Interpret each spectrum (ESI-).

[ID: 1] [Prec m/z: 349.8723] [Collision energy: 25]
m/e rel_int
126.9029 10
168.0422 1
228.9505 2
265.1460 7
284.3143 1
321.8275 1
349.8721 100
Likely inorganic or metal-containing ion. (p = 0.80). It comes off at 15.8 min.

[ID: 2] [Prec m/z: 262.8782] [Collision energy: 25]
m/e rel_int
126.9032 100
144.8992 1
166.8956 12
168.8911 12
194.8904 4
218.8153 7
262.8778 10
Likely inorganic or metal-containing ion. (p = 0.80) The spectrum may be mixed. It comes off at 15.8 min.

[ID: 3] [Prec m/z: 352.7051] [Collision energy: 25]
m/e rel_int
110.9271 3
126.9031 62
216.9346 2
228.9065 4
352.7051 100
Likely inorganic or metal-containing ion. A better scan would help confirm this. (p = 0.78). It comes off at 15.8 min.

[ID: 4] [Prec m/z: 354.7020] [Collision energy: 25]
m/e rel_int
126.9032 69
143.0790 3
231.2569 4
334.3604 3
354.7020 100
Likely inorganic or metal-containing ion. (p = 0.65). It comes off at 15.8 min.

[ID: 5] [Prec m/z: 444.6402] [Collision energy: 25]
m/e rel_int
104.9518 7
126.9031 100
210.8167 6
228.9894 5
Likely inorganic or metal-containing ion. (p = 0.65). It comes off at 15.8 min.

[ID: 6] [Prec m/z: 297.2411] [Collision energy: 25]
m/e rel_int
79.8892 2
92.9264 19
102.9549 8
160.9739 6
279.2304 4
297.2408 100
Likely inorganic or metal-containing ion. (p = 0.80). It comes off at 15.8 min.

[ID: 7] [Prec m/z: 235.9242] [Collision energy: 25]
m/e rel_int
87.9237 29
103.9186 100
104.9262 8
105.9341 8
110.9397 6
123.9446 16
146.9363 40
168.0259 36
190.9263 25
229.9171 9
Likely inorganic or metal-containing ion. (p = 0.80). It comes off at 15.8 min.

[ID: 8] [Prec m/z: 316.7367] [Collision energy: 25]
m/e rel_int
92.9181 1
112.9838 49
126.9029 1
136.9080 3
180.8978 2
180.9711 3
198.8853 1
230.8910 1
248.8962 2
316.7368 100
Likely inorganic or metal-containing ion. (p = 0.80) The spectrum may be mixed. It comes off at 15.8 min.

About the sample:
Species: Mus musculus
MS platform: Thermo Q Exactive Plus Orbitrap
Time: 16 weeks
Genotype: LBP overexpression knock-in (LBP KI/KI)
Material: liver
Treatment: high-fat diet
Method: negative mode, reversed phase C18
Run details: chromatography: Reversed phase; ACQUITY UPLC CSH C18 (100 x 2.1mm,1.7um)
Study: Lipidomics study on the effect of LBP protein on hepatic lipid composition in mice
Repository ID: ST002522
